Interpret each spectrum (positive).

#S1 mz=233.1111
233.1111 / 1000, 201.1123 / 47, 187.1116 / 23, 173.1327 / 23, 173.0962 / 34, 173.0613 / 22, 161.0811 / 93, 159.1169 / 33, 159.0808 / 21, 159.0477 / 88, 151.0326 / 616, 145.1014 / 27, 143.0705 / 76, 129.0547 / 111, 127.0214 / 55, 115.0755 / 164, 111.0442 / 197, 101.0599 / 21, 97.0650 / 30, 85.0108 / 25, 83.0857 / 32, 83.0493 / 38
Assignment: The ion is C13H17N2S+. A better scan would help confirm this. Eluted at 428 s.

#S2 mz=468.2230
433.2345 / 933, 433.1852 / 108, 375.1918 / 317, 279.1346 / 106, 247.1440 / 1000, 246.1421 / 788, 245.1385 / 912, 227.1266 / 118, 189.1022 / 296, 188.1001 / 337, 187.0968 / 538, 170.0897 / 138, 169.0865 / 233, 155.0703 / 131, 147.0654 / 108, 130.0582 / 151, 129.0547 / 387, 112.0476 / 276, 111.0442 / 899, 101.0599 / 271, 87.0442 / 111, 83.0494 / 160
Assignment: The ion is C23H34NO9+. A better scan would help confirm this. Eluted at 432 s.

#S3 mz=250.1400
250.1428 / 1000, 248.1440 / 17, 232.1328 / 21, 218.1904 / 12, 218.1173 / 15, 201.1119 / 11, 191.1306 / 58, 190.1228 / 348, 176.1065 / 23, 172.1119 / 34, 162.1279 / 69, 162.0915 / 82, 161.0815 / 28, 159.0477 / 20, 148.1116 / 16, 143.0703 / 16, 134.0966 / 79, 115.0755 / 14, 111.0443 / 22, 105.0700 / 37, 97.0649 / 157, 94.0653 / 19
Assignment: Low-mass fragments fit 111.0443 C6H7O2+, 97.0649 C6H9O+, 94.0653 C6H8N+. No confident formula. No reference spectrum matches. Eluted at 424 s.

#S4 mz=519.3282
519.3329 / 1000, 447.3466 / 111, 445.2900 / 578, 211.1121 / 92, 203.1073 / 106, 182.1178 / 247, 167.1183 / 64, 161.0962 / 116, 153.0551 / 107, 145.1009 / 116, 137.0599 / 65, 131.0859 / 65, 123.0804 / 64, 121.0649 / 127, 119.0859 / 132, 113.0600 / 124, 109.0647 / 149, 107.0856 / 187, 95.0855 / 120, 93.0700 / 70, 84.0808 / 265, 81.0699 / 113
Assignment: Tentative formulas, best first: C25H47N2O9+ (95% of fragment height). Under C25H47N2O9+: fragment formulas: 445.2900 C22H41N2O7+, 211.1121 C15H15O+, 203.1073 C13H15O2+, 182.1178 C10H16NO2+, 167.1183 C9H15N2O+, 161.0962 C11H13O+, 153.0551 C8H9O3+, 145.1009 C11H13+, 137.0599 C8H9O2+, 131.0859 C10H11+, 123.0804 C8H11O+, 121.0649 C8H9O+, 119.0859 C9H11+, 113.0600 C6H9O2+, 109.0647 C7H9O+, 107.0856 C8H11+, 95.0855 C7H11+, 93.0700 C7H9+, 84.0808 C5H10N+, 81.0699 C6H9+. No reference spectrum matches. Eluted at 429 s.

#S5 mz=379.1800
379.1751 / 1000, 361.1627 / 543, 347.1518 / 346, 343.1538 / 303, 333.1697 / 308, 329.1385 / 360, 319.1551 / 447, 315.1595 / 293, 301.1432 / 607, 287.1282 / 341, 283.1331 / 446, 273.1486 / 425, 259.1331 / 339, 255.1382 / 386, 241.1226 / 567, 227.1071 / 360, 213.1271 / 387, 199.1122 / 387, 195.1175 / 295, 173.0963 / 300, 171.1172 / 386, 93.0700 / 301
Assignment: Probably not a sample metabolite as such: calcium adduct ion, CaC16H34NO4Cl+. Estimated probability 0.55. Eluted at 432 s.

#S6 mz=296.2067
279.1824 / 51, 223.1180 / 91 "C9H19O6+ (loss of C4H11N)", 163.0966 / 30, 145.1225 / 145 "C8H17O2+", 117.0547 / 1000 "C5H9O3+", 113.0962 / 78 "C7H13O+", 101.0963 / 39, 89.0599 / 190 "C4H9O2+"
Assignment: Tentatively methyl 2-[2-[2-(2-butoxyethoxy)ethoxy]ethoxy]acetate, CCCCOCCOCCOCCOCC(=O)OC (C13H26O6, [M+NH4]+). Estimated probability 0.66. Eluted at 430 s.
Chance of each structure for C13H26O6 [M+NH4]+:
  methyl 2-[2-[2-(2-butoxyethoxy)ethoxy]ethoxy]acetate, CCCCOCCOCCOCCOCC(=O)OC: 66%
  something else: 34%

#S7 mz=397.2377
397.2387 / 1000 "precursor", 347.1498 / 139, 319.1547 / 151, 301.1440 / 186 "C18H21O4+ (loss of C7H12)", 265.0633 / 157, 241.1230 / 170 "C16H17O2+", 217.1225 / 179 "C14H17O2+", 203.1069 / 135 "C13H15O2+", 199.1119 / 242 "C14H15O+", 189.0912 / 150 "C12H13O2+", 186.0788 / 147, 173.0960 / 140 "C12H13O+", 171.1171 / 264 "C13H15+", 161.0961 / 138 "C11H13O+", 159.1172 / 140 "C12H15+", 159.0807 / 164 "C11H11O+", 151.0756 / 198 "C9H11O2+", 147.0807 / 137 "C10H11O+", 145.1012 / 200 "C11H13+", 133.1012 / 164 "C10H13+", 119.0856 / 182 "C9H11+", 107.0857 / 156 "C8H11+"
Assignment: C25H33O4+; most likely C25H32O4 as [M+H]+. No structure assigned. Estimated probability 0.77. Eluted at 424 s.

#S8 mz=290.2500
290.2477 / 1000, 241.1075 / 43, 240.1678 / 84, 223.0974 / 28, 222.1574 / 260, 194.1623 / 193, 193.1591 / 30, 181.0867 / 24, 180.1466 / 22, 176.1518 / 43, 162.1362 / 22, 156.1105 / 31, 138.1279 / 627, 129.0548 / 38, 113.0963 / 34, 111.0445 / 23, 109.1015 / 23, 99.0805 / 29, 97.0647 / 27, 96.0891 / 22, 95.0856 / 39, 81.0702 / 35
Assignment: Low-mass fragments fit 113.0963 C7H13O+, 81.0702 C6H9+. No confident formula. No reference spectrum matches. Eluted at 431 s.

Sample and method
Source given for the study: environmental samples
Acquired on: Q Exactive
Preparation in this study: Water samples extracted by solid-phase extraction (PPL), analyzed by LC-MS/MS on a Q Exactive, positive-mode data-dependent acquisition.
Extract: solid-phase extraction (PPL)
Material: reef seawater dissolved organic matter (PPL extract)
Setting: coral reef, Moorea
Project: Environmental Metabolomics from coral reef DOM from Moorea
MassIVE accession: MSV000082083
